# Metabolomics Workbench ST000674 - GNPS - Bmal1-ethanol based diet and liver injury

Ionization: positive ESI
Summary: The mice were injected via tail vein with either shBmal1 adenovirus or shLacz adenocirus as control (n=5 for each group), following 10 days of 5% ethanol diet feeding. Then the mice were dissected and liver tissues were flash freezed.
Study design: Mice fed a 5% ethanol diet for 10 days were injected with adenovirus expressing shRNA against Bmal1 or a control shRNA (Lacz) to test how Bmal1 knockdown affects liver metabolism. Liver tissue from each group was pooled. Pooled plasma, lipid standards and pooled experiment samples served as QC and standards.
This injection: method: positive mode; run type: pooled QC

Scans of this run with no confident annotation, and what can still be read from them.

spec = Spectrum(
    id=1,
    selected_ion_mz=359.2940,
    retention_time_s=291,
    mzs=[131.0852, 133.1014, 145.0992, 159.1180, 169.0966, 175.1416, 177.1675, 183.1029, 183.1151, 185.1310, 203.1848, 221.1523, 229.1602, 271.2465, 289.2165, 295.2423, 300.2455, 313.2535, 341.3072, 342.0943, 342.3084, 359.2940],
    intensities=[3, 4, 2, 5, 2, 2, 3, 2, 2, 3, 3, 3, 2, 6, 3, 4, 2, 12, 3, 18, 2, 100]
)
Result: Best ion formula, uncertain: C24H39O2+.

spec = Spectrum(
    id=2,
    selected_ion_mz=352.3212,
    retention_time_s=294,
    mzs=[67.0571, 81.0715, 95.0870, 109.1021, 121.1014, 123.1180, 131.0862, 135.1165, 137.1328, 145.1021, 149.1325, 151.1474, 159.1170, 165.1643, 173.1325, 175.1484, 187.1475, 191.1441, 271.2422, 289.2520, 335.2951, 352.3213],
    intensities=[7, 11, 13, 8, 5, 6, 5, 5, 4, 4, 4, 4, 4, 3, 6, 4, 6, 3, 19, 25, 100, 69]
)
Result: A weak lead: FA 20:3 ethyl ester, C22H38O2, [M+NH4]+. (p = 0.70).
Fragment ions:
- 352.3213 C22H42NO2+ precursor
- 335.2951 C22H39O2+ loss of NH3
- 289.2520 C20H33O+ loss of C2H9NO
- 271.2422 C20H31+ loss of C2H11NO2
- 187.1475 C14H19+ loss of C8H23NO2
- 173.1325 C13H17+ loss of C9H25NO2
- 149.1325 C11H17+
- 145.1021 C11H13+
- 135.1165 C10H15+
- 131.0862 C10H11+
- 123.1180 C9H15+
- 121.1014 C9H13+
- 109.1021 C8H13+

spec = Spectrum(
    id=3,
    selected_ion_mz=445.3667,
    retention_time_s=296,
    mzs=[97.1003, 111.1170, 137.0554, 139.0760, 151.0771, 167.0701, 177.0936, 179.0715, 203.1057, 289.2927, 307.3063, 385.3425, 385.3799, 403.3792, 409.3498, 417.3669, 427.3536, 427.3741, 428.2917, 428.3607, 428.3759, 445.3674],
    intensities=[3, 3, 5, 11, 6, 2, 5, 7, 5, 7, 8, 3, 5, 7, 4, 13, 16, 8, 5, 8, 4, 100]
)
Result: The ion is C29H49O3+. This scan alone may not settle the call.

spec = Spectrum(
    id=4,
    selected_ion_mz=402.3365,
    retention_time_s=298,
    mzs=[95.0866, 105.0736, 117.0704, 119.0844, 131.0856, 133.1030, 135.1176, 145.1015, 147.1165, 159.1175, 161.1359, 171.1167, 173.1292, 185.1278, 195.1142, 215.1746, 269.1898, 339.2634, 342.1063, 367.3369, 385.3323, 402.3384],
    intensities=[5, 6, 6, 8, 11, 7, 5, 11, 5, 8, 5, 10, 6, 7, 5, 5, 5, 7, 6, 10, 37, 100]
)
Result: Best ion formula, uncertain: C26H44NO2+. (p = 0.81).
Fragment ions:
- 402.3384 C26H44NO2+ precursor
- 385.3323 C26H43NO+•
- 171.1167 C13H15+
- 159.1175 C12H15+
- 147.1165 C11H15+
- 145.1015 C11H13+
- 135.1176 C10H15+
- 131.0856 C10H11+
- 117.0704 C9H9+
- 95.0866 C7H11+

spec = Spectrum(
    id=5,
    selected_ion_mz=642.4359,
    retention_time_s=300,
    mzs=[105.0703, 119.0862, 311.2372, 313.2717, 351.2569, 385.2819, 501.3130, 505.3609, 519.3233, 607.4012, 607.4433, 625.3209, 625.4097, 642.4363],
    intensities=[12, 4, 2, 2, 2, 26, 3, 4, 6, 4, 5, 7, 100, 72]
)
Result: Best ion formula, uncertain: C38H60NO7+. (p = 0.51).
Fragment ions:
- 642.4363 C38H60NO7+ precursor
- 625.4097 C38H57O7+ loss of NH3
- 607.4012 C38H55O6+ loss of H2O + NH3
- 105.0703 C8H9+

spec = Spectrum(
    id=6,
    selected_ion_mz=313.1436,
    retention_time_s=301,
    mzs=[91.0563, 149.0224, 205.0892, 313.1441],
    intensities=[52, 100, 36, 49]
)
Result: Likely Benzyl butyl phthalate, CCCCOC(=O)c1ccccc1C(=O)OCc1ccccc1 or a close isomer (C19H20O4, [M+H]+). This scan alone may not settle the call. (p = 0.85).
Structure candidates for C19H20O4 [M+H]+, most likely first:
- Benzyl butyl phthalate, CCCCOC(=O)c1ccccc1C(=O)OCc1ccccc1 0.85
- none of these 0.15
Fragment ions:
- 313.1441 C19H21O4+ precursor
- 149.0224 C8H5O3+ loss of C11H16O

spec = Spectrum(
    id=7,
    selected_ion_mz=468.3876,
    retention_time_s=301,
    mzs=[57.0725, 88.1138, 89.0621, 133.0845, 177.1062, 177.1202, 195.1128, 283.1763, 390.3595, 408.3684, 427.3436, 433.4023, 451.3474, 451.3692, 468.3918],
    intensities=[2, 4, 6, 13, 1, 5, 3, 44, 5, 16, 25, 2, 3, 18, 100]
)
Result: The ion is C24H54NO7+. This scan alone may not settle the call.

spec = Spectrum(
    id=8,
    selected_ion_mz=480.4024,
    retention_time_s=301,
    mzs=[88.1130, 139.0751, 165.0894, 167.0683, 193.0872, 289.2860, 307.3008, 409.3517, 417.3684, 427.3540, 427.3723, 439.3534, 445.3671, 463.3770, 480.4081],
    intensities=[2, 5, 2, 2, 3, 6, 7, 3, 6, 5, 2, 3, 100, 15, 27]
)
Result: Likely formula C29H50O4 ([M+NH4]+, ion C29H54NO4+). (p = 0.81).
Structure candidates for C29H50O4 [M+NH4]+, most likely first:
- Alpha-Tocospiro A, CC(=O)C1(O)C(C)=C(C)C(=O)C12CCC(C)(CCCC(C)CCCC(C)CCCC(C)C)O2 0.19
- CC1=C(C)C(=O)C2(CCC(C)(O)CCCC(C)CCCC(C)CCCC(C)C)OC2(C)C1=O 0.12
- CC(=O)C12OC(C)(CCCC(C)CCCC(C)CCCC(C)C)CCC1(O)C(=O)C(C)=C2C 0.07
- none of these 0.62
Fragment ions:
- 480.4081 C29H54NO4+ precursor
- 463.3770 C29H51O4+ loss of NH3
- 445.3671 C29H49O3+ loss of H2O + NH3
- 307.3008 C21H39O+ loss of C8H15NO3
- 139.0751 C8H11O2+
